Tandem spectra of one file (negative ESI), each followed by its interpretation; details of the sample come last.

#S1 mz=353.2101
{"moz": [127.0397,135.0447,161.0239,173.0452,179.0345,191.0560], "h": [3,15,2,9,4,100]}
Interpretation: Tentative formulas, best first: C16H34O6P-, score 0.86. The first would be C16H35O6P as [M-H]-. The spectrum may be mixed. RT 3.2 min. Collision energy 30.

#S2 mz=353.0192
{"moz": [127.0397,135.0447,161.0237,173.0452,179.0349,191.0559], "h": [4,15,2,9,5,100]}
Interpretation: Tentative formulas, best first: C11H15O9P2-, score 0.27; C11H13O11S-, score 0.26. The spectrum may be mixed. RT 3.2 min. Collision energy 30.

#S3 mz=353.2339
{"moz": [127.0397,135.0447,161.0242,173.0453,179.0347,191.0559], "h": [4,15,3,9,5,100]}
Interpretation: Ion formula C20H33O5-; adduct and structure open. Some main peaks are unassigned, so the spectrum may be mixed. The spectrum may be mixed. RT 3.2 min. Collision energy 30.

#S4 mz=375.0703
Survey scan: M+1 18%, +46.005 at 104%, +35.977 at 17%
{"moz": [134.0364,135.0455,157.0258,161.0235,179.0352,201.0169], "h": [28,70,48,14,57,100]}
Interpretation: [M+Na-2H]- of C16H18O9, probably Chlorogenic Acid, O=C(C=Cc1ccc(O)c(O)c1)OC1CC(O)(C(=O)O)CC(O)C1O. Another ion of the same compound would help confirm this. Estimated probability 0.80. RT 3.2 min. Collision energy 30.

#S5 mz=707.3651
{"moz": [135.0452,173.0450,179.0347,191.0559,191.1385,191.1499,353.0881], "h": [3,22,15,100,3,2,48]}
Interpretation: Tentative formulas, best first: C37H55O13-, score 0.77. The first would be C37H56O13 as [M-H]-. The spectrum may be mixed. RT 3.3 min. Collision energy 30.

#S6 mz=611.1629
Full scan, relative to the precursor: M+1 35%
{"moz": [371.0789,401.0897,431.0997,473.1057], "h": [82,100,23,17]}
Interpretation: Ion formula C27H31O16-; adduct and structure open. A better scan would help confirm this. RT 3.3 min. Collision energy 30.

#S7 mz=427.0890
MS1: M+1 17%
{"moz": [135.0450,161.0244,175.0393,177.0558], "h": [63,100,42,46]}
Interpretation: Likely formula C18H20O12 ([M-H]-, ion C18H19O12-). Estimated probability 0.86. RT 3.3 min. Collision energy 30.
Structure candidates for C18H20O12 [M-H]-, most likely first: O=C(O)CC(=O)OCC1OC(OC(=O)C=Cc2ccc(O)c(O)c2)C(O)C(O)C1O (in silico), p=0.15; something else, p=0.85

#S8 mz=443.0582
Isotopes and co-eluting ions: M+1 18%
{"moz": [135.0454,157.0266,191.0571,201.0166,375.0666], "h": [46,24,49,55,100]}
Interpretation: Unassigned. RT 3.3 min. Collision energy 30.

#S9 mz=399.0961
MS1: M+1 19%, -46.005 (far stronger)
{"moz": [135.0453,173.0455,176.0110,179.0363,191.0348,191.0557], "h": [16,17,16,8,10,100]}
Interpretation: Tentative composition C17H19O11-. Estimated probability 0.75. RT 3.3 min. Collision energy 30.

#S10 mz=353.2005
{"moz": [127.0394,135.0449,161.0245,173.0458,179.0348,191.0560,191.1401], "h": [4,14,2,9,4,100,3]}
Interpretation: Tentative formulas, best first: C16H33O6S-, score 0.86. The first would be C16H34O6S as [M-H]-. The spectrum may be mixed. RT 3.3 min. Collision energy 30.

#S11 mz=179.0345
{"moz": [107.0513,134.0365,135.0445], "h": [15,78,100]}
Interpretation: Ion formula C9H7O4-; adduct and structure open. Class: Cinnamic acids and derivatives. Possibly formed in the source. Estimated probability 1.00. RT 3.4 min. Collision energy 30.

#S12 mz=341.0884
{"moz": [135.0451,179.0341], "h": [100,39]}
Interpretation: [M-H]- of C15H18O9; probably Caffeic acid hexoside, O=C(C=Cc1ccc(O)c(O)c1)OC1OC(CO)C(O)C(O)C1O or a near isomer. Estimated probability 0.81. RT 3.4 min. Collision energy 30.
Structure candidates for C15H18O9 [M-H]-, most likely first: Caffeic acid hexoside, O=C(C=Cc1ccc(O)c(O)c1)OC1OC(CO)C(O)C(O)C1O, p=0.13; O=C(C=Cc1ccc(O)c(O)c1)OC1C(O)C(O)C(O)C(O)C1O, p=0.05; O=CC(OC(=O)C=Cc1ccc(O)c(O)c1)C(O)C(O)C(O)CO, p=0.05; Glucocaffeic acid, O=C(O)C=Cc1ccc(OC2OC(CO)C(O)C(O)C2O)c(O)c1, p=0.04; Caffeic acid 3-glucoside, O=C(O)C=Cc1ccc(O)c(OC2OC(CO)C(O)C(O)C2O)c1, p=0.03; something else, p=0.70

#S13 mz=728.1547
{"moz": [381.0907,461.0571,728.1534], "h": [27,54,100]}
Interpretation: Tentative composition C23H36N7O14P2S-. A better scan would help confirm this. Estimated probability 0.73. RT 3.4 min. Collision energy 30.
Structure candidates for C23H37N7O14P2S [M-H]-, most likely first: 3'-dephospho-acetyl-coenzyme A, CC(=O)SCCNC(=O)CCNC(=O)C(O)C(C)(C)COP(=O)(O)OP(=O)(O)OCC1OC(n2cnc3c(N)ncnc32)C(O)C1O, p=0.29; CSC(=O)CCCNC(=O)CCNC(=O)C(O)C(C)(C)OP(=O)(O)OP(=O)(O)OCC1OC(n2cnc3c(N)ncnc32)C(O)C1O, p=0.06; something else, p=0.65

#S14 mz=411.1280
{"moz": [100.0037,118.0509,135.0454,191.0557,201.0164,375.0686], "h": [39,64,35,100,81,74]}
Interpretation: [M-H]- of C15H20N6O8, probably N6-Threonylcarbamoyladenosine, CC(O)C(NC(=O)Nc1ncnc2c1ncn2C1OC(CO)C(O)C1O)C(=O)O. Estimated probability 0.76. The spectrum may be mixed. RT 3.4 min. Collision energy 30.
Structure candidates for C15H20N6O8 [M-H]-, most likely first: N6-Threonylcarbamoyladenosine, CC(O)C(NC(=O)Nc1ncnc2c1ncn2C1OC(CO)C(O)C1O)C(=O)O, p=0.76; something else, p=0.24

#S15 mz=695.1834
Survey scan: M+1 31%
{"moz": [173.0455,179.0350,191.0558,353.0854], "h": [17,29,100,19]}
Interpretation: Likely formula C31H36O18 ([M-H]-, ion C31H35O18-). Estimated probability 0.78. RT 3.4 min. Collision energy 30.

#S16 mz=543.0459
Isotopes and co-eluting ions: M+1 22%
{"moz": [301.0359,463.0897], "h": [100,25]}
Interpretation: Likely formula C21H20O15S ([M-H]-, ion C21H19O15S-). Estimated probability 0.99. RT 3.4 min. Collision energy 30.

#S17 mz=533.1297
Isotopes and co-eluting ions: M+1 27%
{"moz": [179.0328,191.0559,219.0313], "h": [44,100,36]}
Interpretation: Likely formula C25H26O13 ([M-H]-, ion C25H25O13-). A better scan would help confirm this. Estimated probability 0.92. RT 3.4 min. Collision energy 30.

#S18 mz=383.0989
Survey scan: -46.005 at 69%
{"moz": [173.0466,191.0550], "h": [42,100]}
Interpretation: Ion formula C17H19O10-; adduct and structure open. A better scan would help confirm this. Estimated probability 0.97. RT 3.4 min. Collision energy 30.

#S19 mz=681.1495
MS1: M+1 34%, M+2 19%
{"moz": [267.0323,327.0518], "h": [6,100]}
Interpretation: Tentative composition C33H29O16-. Estimated probability 0.64. RT 3.5 min. Collision energy 30.

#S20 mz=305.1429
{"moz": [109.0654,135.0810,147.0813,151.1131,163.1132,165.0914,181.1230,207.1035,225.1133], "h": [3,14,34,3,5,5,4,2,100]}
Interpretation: Tentative formulas, best first: C14H25O5S-, score 0.82. The first would be C14H26O5S as [M-H]-. The spectrum may be mixed. RT 3.5 min. Collision energy 30.

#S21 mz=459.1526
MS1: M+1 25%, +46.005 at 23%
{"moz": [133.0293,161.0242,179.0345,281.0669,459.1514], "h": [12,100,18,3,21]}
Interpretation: Tentatively CC(O)(CO)C(O)COC1OC(COC(=O)C=Cc2ccc(O)c(O)c2)C(O)C(O)C1O or a related isomer (C20H28O12, [M-H]-). Estimated probability 0.51. RT 3.5 min. Collision energy 30.

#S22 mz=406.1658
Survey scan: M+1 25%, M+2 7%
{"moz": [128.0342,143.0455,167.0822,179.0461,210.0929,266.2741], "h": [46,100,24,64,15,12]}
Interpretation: Tentatively CCCCCC(O)SCC(NC(=O)CCC(N)C(=O)O)C(=O)NCC(=O)O or a related isomer (C16H29N3O7S, [M-H]-). Estimated probability 0.51. RT 3.6 min. Collision energy 30.

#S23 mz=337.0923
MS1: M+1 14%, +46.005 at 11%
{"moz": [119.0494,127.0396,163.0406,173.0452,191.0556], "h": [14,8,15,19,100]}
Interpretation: Tentatively O=C(C=Cc1ccc(O)cc1)OC1CC(O)(C(=O)O)CC(O)C1O (C16H18O8, [M-H]-). Estimated probability 0.58. RT 3.6 min. Collision energy 30.
Structure candidates for C16H18O8 [M-H]-, most likely first: O=C(C=Cc1ccc(O)cc1)OC1CC(O)(C(=O)O)CC(O)C1O, p=0.58; O=C(C=Cc1ccc(O)cc1)OC1(C(=O)O)CC(O)C(O)C(O)C1, p=0.08; 4-P-Coumaroylquinic acid, O=C(C=Cc1ccc(O)cc1)OC1C(O)CC(O)(C(=O)O)CC1O, p=0.03; something else, p=0.31

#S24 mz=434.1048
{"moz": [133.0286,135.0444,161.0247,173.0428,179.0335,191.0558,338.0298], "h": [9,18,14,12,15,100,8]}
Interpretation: Tentative formulas, best first: C19H20N3O7S-, score 0.28. RT 3.6 min. Collision energy 30.

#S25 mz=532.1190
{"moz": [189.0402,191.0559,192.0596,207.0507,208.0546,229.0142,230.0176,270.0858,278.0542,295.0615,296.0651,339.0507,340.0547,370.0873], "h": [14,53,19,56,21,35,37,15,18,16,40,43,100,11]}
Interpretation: Tentative composition C25H23O13-. The selected precursor is its M+1 isotope peak. RT 3.6 min. Collision energy 30.

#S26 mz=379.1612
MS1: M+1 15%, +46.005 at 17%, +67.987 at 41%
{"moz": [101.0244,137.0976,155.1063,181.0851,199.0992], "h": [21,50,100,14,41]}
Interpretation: Tentative composition C16H27O10-. A better scan would help confirm this. RT 3.6 min. Collision energy 30.

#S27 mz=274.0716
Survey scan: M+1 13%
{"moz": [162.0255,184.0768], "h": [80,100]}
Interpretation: Tentative composition C14H12NO5-. Another ion of the same compound would help confirm this. Estimated probability 0.83. RT 3.6 min. Collision energy 30.

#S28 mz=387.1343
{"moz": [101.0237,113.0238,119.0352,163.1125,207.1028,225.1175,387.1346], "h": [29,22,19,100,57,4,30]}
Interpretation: Tentative formulas, best first: C14H29O8P2-, score 0.74. The first would be C14H30O8P2 as [M-H]-. Small ions: 113.0238 C5H5O3-, 101.0237 C4H5O3-. Possible markers: 113.0238 (hexuronic acid or hexose fragment). The spectrum may be mixed. RT 3.7 min. Collision energy 30.

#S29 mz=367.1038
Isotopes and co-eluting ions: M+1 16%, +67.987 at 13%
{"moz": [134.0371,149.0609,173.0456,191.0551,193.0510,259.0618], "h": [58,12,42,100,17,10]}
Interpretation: [M-H]- of C17H20O9, probably 3-O-Feruloylquinic acid, COc1cc(C=CC(=O)OC2CC(O)(C(=O)O)CC(O)C2O)ccc1O. Class: Organooxygen compounds. Estimated probability 0.77. RT 3.7 min. Collision energy 30.
Structure candidates for C17H20O9 [M-H]-, most likely first: 3-O-Feruloylquinic acid, COc1cc(C=CC(=O)OC2CC(O)(C(=O)O)CC(O)C2O)ccc1O, p=0.77; 4-Feruloylquinic acid, COc1cc(C=CC(=O)OC2C(O)CC(O)(C(=O)O)CC2O)ccc1O, p=0.09; something else, p=0.14

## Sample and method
Source: Ipomoea batatas
MS platform: Shimadzu LCMS-9030
Study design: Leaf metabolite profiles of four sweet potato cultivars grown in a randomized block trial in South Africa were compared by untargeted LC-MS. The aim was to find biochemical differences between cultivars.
Sample metadata: material: leaves; method: reversed-phase C18, negative mode, Shimadzu LCMS-9030 qTOF; strain: Blesbok; extract: 80% methanol; chromatography: Reversed phase; Shim pack Velox C18 (100 x 2.1 mm, 2.7 um)
Project: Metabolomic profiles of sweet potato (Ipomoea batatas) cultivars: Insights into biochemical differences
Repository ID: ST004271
